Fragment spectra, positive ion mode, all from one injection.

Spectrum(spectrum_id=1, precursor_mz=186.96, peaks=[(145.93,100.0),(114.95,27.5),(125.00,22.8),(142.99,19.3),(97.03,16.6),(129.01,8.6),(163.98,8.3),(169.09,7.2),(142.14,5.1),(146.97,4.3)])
Reads as inorganic or metal-containing ion. This scan alone may not settle the call. RT 1580 s. CE 35.

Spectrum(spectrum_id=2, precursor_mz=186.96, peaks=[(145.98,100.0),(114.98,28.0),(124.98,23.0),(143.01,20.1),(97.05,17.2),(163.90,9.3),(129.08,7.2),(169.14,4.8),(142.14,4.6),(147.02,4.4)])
Reads as inorganic or metal-containing ion. This scan alone may not settle the call. RT 1582 s. CE 35.

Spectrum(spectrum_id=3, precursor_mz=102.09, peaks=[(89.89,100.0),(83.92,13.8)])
Tentative composition C5H12NO+. RT 1584 s. CE 35.

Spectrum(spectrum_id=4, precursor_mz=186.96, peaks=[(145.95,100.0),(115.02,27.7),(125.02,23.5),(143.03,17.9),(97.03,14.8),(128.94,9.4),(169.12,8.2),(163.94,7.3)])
Reads as inorganic or metal-containing ion. This scan alone may not settle the call. RT 1585 s. CE 35.

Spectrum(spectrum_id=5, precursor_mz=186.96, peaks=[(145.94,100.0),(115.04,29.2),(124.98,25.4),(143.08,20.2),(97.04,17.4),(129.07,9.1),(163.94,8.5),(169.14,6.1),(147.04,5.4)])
Reads as inorganic or metal-containing ion. This scan alone may not settle the call. RT 1588 s. CE 35.

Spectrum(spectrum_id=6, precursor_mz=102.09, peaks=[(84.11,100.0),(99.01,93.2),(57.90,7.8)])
Composition C5H12NO+; not identified further. This scan alone may not settle the call. RT 1589 s. CE 35.

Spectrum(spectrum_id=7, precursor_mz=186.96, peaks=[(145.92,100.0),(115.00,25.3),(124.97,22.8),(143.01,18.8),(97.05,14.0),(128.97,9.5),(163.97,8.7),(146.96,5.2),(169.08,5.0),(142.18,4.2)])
Reads as inorganic or metal-containing ion. This scan alone may not settle the call. RT 1590 s. CE 35.

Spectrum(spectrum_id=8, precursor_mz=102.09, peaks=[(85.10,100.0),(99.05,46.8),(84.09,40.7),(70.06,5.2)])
Composition C5H12NO+; not identified further. This scan alone may not settle the call. RT 1591 s. CE 35.

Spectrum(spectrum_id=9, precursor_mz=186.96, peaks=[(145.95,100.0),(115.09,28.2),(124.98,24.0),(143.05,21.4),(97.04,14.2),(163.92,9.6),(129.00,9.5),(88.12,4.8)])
Reads as inorganic or metal-containing ion. This scan alone may not settle the call. RT 1594 s. CE 35.

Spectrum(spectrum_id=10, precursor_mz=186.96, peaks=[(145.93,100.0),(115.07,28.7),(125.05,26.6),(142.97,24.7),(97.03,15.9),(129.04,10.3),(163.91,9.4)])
Reads as inorganic or metal-containing ion. This scan alone may not settle the call. RT 1596 s. CE 35.

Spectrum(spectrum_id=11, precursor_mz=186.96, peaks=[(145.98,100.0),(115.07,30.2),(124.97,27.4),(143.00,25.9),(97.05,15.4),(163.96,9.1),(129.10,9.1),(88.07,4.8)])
Reads as inorganic or metal-containing ion. This scan alone may not settle the call. RT 1599 s. CE 35.

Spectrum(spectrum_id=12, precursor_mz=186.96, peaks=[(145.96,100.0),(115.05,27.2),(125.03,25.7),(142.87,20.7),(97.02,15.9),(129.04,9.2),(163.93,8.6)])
Reads as inorganic or metal-containing ion. This scan alone may not settle the call. RT 1602 s. CE 35.

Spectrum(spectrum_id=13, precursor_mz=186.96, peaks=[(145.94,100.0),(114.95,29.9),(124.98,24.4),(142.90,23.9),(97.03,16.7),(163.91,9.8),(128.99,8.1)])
Reads as inorganic or metal-containing ion. RT 1604 s. CE 35.

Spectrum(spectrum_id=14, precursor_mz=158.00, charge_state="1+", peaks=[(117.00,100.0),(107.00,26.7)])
Reads as inorganic or metal-containing ion. This scan alone may not settle the call. RT 1606 s. CE 35.

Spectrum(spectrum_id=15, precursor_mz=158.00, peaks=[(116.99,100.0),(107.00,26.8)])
Reads as inorganic or metal-containing ion. This scan alone may not settle the call. RT 1609 s. CE 35.

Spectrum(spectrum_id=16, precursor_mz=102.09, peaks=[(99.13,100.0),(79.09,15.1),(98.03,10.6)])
Tentative composition C5H12NO+. This scan alone may not settle the call. RT 1610 s. CE 35.

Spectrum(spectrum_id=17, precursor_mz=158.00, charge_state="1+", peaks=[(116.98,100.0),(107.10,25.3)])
Reads as inorganic or metal-containing ion. This scan alone may not settle the call. RT 1612 s. CE 35.

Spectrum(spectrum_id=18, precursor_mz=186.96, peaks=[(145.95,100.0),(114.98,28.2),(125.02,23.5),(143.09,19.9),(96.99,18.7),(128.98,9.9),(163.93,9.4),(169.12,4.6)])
Reads as inorganic or metal-containing ion. RT 1614 s. CE 35.

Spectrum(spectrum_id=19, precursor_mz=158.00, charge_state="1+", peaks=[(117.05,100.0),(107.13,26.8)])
Reads as inorganic or metal-containing ion. This scan alone may not settle the call. RT 1619 s. CE 35.

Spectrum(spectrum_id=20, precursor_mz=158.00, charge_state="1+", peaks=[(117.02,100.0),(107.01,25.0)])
Reads as inorganic or metal-containing ion. This scan alone may not settle the call. RT 1621 s. CE 35.

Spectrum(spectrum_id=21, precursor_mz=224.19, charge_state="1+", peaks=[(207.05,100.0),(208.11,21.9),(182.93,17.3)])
Tentative composition C10H26NO4+. This ion alone may not settle the call. RT 1623 s. CE 35.

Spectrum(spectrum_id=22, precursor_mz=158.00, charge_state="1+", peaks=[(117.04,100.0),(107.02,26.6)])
Reads as inorganic or metal-containing ion. This scan alone may not settle the call. RT 1624 s. CE 35.

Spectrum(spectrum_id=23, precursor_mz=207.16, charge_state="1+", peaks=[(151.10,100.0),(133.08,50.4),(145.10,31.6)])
Tentative composition C10H23O4+. This scan alone may not settle the call. RT 1625 s. CE 35.

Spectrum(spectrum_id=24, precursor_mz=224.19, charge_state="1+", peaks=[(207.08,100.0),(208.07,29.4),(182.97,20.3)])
Tentative composition C10H26NO4+. This ion alone may not settle the call. RT 1625 s. CE 35.

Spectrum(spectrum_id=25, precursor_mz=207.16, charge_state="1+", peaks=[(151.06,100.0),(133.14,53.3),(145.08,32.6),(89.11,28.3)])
Tentative composition C10H23O4+. This scan alone may not settle the call. RT 1628 s. CE 35.

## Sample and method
Listed for the study as a whole: Physcomitrium patens, blank sample
Mass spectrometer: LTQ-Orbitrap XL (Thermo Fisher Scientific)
Run details: organism: Physcomitrium patens; strain: Gransden; treatment: 18O treatment
Title: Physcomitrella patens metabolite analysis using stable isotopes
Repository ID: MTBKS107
